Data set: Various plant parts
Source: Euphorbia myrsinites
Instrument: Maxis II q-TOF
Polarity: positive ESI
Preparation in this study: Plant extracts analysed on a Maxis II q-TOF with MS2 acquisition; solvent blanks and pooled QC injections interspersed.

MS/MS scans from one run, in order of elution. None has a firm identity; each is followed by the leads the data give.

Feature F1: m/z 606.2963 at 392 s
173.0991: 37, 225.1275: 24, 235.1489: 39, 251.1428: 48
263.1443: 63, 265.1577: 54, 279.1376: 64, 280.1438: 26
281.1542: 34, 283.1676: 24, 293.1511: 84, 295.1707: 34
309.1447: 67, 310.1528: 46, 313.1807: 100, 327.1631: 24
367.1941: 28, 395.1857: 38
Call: Likely formula C32H44O11 ([M+H]+, ion C32H45O11+). The selected precursor is its M+1 isotope peak. Confidence 0.80.

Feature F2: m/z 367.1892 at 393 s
131.0842: 7 [C10H11+], 193.1008: 6 [C15H13+ loss of C8H14O4], 221.1322: 6 [C17H17+ loss of C6H10O4], 223.1501: 10
233.1332: 8, 235.1476: 30 [C18H19+ loss of C5H8O4], 247.1473: 9 [C19H19+ loss of C4H8O4], 248.1208: 12
251.1421: 34 [C18H19O+ loss of C5H8O3], 263.1437: 100, 264.1475: 15, 265.1572: 35 [C19H21O+ loss of C4H6O3]
275.1421: 9 [C20H19O+ loss of C3H8O3], 281.1514: 6 [C19H21O2+ loss of C4H6O2], 293.1536: 87 [C20H21O2+ loss of C3H6O2], 294.1568: 15
311.1675: 7, 367.1908: 23 [precursor]
Call: Composition C23H27O4+; not identified further. Confidence 0.96.

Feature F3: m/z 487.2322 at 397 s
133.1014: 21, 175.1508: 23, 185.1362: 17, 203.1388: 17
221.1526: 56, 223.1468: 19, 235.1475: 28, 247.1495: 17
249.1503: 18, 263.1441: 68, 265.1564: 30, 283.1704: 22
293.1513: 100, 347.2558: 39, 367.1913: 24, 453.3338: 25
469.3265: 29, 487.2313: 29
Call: Ion formula probably C27H35O8+.

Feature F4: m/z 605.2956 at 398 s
147.0805: 15 [C10H11O+], 173.0956: 39 [C12H13O+], 189.0912: 15 [C12H13O2+], 223.1129: 18
249.1270: 17 [C18H17O+], 251.1427: 32 [C18H19O+], 253.1220: 23 [C17H17O2+], 263.1431: 32 [C19H19O+]
267.1373: 20 [C18H19O2+], 279.1376: 99 [C19H19O2+], 281.1543: 67, 291.1372: 18 [C20H19O2+]
297.1478: 18 [C19H21O3+], 309.1486: 100 [C20H21O3+], 327.1585: 39 [C20H23O4+], 367.1899: 21 [C23H27O4+]
369.1697: 16 [C22H25O5+], 397.2003: 30 [C24H29O5+]
Call: Likely formula C32H44O11 ([M+H]+, ion C32H45O11+). Confidence 0.90.

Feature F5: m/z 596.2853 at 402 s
124.0394: 100 [C6H6NO2+], 173.0959: 19 [C12H13O+], 197.1328: 19 [C15H17+], 221.1327: 24 [C17H17+]
223.1478: 27 [C17H19+], 225.1272: 28 [C16H17O+], 235.1485: 21, 251.1432: 28 [C18H19O+]
253.1586: 17 [C18H21O+], 263.1435: 45, 265.1584: 41 [C19H21O+], 281.1534: 38 [C19H21O2+]
283.1682: 44 [C19H23O2+], 293.1541: 64, 311.1639: 56 [C20H23O3+], 399.2158: 18 [C24H31O5+ loss of C9H11NO4]
473.2532: 31 [C27H37O7+ loss of C6H5NO2], 596.2888: 25 [precursor]
Call: Ion formula probably C33H42NO9+. Confidence 0.56.

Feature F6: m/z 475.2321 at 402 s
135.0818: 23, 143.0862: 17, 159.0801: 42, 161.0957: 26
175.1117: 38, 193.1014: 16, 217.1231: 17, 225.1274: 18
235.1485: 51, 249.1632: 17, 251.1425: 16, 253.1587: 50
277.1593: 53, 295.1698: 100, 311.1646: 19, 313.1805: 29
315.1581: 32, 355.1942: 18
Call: Precursor loses C6H10O5 to 313.1805, C6H12O6 to 295.1698. No confident formula. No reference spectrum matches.

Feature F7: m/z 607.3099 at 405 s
173.0960: 12 [C12H13O+], 175.1110: 14 [C12H15O+], 185.0945: 15 [C13H13O+], 223.1502: 18
235.1479: 26 [C18H19+], 251.1398: 19, 253.1590: 28 [C18H21O+], 263.1425: 22 [C19H19O+]
265.1588: 72 [C19H21O+], 269.1540: 13 [C18H21O2+], 281.1538: 21 [C19H21O2+], 283.1693: 72 [C19H23O2+]
284.1748: 14, 293.1520: 44 [C20H21O2+], 311.1648: 100, 329.1761: 23
399.2142: 18 [C24H31O5+], 459.2384: 24 [C26H35O7+ loss of C6H12O4]
Call: Likely formula C32H46O11 ([M+H]+, ion C32H47O11+). Confidence 0.81.

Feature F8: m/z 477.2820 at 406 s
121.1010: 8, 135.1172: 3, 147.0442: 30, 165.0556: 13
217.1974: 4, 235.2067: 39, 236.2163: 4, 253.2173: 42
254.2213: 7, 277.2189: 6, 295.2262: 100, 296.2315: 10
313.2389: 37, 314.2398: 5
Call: Ion formula probably C27H41O7+. Another ion of the same compound would help confirm this.
